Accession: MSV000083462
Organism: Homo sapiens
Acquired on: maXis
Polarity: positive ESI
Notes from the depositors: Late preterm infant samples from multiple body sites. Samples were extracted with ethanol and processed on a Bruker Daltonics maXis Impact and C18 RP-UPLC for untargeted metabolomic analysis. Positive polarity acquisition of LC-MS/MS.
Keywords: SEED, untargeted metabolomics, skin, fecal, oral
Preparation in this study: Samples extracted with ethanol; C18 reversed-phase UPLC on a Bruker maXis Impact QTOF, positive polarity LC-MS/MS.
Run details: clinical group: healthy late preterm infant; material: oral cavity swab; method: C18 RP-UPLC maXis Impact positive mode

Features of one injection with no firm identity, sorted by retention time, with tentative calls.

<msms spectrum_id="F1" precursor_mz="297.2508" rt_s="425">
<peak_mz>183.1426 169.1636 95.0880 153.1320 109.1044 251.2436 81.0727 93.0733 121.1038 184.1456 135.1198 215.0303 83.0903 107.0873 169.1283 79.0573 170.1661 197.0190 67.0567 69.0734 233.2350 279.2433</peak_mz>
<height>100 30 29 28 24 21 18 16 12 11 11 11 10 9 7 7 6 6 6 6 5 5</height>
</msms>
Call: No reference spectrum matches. No confident formula. Losses from the precursor: CH2O2 to 251.2436.

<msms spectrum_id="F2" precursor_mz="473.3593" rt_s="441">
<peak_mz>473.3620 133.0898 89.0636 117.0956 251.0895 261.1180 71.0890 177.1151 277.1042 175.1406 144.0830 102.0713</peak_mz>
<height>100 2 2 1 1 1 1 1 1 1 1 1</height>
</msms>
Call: Best ion formula, uncertain: C30H49O4+. A better scan would help confirm this.

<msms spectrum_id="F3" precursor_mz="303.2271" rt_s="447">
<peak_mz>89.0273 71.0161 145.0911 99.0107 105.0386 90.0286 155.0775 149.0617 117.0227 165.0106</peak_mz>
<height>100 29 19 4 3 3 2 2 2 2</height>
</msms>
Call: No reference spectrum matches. Candidate ion formulas, none certain: C15H31N2O4+ (score 0.08, explains 42%).

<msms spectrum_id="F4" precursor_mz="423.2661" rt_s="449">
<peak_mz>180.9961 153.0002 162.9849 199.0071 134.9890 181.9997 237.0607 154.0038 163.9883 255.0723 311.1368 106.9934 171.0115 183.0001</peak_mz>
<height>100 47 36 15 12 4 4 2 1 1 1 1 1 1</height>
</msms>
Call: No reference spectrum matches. Candidate ion formulas, none certain: C23H39N2O3S+ (score 0.11, explains 92%).

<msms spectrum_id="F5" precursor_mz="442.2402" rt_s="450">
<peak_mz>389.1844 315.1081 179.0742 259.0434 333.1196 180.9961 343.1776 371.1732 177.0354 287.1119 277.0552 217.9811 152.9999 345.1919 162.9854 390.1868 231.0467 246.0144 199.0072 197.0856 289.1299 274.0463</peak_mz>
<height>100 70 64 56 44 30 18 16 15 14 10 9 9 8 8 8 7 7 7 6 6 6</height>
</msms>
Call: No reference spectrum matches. Candidate ion formulas, none certain: C26H36NO3S+ (score 0.19, explains 78%).

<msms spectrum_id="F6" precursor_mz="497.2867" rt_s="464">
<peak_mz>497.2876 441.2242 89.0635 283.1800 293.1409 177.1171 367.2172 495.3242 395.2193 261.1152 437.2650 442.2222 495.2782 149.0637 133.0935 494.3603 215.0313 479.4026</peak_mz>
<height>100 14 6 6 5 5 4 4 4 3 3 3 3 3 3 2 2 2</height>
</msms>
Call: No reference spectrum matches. No confident formula. Losses from the precursor: C4H8 to 441.2242, C2H4O2 to 437.2650.

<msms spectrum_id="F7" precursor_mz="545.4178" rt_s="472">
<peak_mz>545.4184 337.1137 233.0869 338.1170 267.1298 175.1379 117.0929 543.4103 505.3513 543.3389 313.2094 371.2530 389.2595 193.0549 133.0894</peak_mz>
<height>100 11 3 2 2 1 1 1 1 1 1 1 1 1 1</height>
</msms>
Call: Best ion formula, uncertain: C32H58NaO5+. This ion alone may not settle the call.

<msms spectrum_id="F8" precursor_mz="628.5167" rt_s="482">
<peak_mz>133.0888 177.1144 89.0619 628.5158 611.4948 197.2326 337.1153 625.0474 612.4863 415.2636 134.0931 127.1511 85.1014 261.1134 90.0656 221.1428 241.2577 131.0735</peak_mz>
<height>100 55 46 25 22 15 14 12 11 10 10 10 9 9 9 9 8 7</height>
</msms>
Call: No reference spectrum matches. No confident formula. Losses from the precursor: NH3 to 611.4948. By mass alone: 85.1014 C6H13+.

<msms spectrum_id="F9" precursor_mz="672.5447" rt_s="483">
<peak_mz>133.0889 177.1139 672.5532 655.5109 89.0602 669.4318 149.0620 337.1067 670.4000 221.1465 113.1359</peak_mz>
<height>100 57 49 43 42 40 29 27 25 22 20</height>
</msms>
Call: Best ion formula, uncertain: C38H74NO8+. A better scan would help confirm this. (p = 0.71)

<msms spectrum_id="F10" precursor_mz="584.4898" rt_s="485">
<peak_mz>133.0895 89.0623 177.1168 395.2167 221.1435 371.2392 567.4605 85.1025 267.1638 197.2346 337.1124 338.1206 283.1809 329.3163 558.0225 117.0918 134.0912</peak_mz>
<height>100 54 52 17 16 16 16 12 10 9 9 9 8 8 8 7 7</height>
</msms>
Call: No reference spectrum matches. No confident formula. Losses from the precursor: NH3 to 567.4605. By mass alone: 85.1025 C6H13+.

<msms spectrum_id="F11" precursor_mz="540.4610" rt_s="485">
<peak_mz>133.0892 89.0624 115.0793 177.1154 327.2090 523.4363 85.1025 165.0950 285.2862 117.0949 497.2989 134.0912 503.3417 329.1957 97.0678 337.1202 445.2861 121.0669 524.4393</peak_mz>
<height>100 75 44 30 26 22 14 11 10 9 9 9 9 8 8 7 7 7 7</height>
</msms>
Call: Best ion formula, uncertain: C32H62NO5+. A better scan would help confirm this. (p = 0.69)

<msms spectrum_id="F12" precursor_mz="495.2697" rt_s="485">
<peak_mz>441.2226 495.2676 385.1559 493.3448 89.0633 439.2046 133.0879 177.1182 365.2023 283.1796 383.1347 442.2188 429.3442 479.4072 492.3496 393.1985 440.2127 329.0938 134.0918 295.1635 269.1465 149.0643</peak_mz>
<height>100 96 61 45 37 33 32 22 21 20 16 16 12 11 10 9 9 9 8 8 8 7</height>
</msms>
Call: Best ion formula, uncertain: C30H40O4P+. A better scan would help confirm this. (p = 0.75).
Structure candidates for C30H39O4P [M+H]+, most likely first: tris(4-tert-butylphenyl) phosphate, CC(C)(C)c1ccc(OP(=O)(Oc2ccc(C(C)(C)C)cc2)Oc2ccc(C(C)(C)C)cc2)cc1, p=25% | tris[4-(2-methylpropyl)phenyl] phosphate, CC(C)Cc1ccc(OP(=O)(Oc2ccc(CC(C)C)cc2)Oc2ccc(CC(C)C)cc2)cc1, p=9% | Tris(tert-butylphenyl) phosphate, CC(C)(C)c1ccccc1OP(=O)(Oc1ccccc1C(C)(C)C)Oc1ccccc1C(C)(C)C, p=4% | none of these, p=62%

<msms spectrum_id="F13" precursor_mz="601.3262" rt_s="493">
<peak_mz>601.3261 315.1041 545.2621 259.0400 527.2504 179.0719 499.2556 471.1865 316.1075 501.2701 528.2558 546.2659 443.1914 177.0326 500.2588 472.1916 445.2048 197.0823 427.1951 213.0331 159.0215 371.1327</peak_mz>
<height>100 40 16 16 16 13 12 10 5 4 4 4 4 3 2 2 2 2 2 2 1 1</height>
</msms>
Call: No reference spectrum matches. Candidate ion formulas, none certain: C30H49O12+ (score 0.10, explains 100%). Losses from the precursor: C4H8 to 545.2621.

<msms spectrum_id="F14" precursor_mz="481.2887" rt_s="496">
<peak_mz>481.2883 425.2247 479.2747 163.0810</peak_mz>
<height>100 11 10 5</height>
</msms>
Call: Best ion formula, uncertain: C32H37N2O2+. A better scan would help confirm this.

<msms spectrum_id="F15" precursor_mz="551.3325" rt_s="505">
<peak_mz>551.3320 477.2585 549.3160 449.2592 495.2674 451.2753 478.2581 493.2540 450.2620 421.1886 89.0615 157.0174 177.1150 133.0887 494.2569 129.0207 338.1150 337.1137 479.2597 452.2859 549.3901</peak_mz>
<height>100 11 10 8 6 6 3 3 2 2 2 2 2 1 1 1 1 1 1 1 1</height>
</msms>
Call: Likely formula C33H43FN2O4 ([M+H]+, ion C33H44FN2O4+). A better scan would help confirm this. (p = 0.70).
Structure candidates for C33H43FN2O4 [M+H]+, most likely first: Cc1nc2c(cc(C3CCC(C)(C)CC3)n2C)c(-c2cc(F)c3c(c2C)CCCO3)c1C(OC(C)(C)C)C(=O)O, p=27% | none of these, p=73%

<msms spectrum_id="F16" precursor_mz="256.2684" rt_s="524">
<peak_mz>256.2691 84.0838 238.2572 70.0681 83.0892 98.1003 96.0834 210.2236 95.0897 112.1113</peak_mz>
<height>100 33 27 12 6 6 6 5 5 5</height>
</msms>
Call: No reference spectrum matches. No confident formula. Losses from the precursor: H2O to 238.2572.

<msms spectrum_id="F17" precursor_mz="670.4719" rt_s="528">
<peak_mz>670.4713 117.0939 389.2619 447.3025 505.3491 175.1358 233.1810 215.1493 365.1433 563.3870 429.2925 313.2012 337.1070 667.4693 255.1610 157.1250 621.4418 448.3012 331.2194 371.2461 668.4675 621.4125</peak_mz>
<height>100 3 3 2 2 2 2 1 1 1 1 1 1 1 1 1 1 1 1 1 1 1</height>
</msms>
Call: Best ion formula, uncertain: C35H70NNaO7P+. This ion alone may not settle the call.

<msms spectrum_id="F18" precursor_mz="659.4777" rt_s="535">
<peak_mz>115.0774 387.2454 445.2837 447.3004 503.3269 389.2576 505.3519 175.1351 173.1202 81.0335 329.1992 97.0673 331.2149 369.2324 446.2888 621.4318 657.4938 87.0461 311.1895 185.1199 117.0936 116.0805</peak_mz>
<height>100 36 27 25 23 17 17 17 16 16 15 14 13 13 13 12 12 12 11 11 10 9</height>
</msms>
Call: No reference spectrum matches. No confident formula. By mass alone: 115.0774 C6H11O2+, 87.0461 C4H7O2+.

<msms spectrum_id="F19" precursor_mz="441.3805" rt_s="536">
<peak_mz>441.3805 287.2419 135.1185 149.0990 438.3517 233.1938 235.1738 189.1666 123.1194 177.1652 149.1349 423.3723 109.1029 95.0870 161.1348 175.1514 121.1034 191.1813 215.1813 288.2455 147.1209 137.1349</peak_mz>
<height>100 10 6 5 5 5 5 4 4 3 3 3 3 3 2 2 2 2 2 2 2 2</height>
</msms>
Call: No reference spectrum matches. No confident formula. Losses from the precursor: H2O to 423.3723. By mass alone: 135.1185 C10H15+, 109.1029 C8H13+, 95.0870 C7H11+.

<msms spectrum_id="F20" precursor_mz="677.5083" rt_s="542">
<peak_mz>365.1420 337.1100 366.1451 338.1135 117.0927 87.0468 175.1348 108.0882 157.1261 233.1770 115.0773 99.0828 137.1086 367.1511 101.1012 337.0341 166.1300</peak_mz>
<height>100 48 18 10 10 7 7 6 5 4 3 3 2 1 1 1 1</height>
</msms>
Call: Best ion formula, uncertain: C37H70N2NaO7+. A better scan would help confirm this.

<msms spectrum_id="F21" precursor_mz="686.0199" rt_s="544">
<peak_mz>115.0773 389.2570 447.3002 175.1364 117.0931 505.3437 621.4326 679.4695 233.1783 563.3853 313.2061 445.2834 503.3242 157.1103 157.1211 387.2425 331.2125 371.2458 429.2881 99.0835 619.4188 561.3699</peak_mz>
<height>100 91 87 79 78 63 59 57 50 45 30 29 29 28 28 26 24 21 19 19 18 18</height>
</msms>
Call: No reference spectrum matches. No confident formula. By mass alone: 117.0931 C6H13O2+, 115.0773 C6H11O2+.

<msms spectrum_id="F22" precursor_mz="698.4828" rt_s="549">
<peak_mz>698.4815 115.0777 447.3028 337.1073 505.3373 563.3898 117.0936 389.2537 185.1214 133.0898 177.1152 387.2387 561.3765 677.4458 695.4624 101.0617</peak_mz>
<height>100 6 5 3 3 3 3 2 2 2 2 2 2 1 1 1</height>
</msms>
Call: Best ion formula, uncertain: C38H69NO8P+. A better scan would help confirm this.
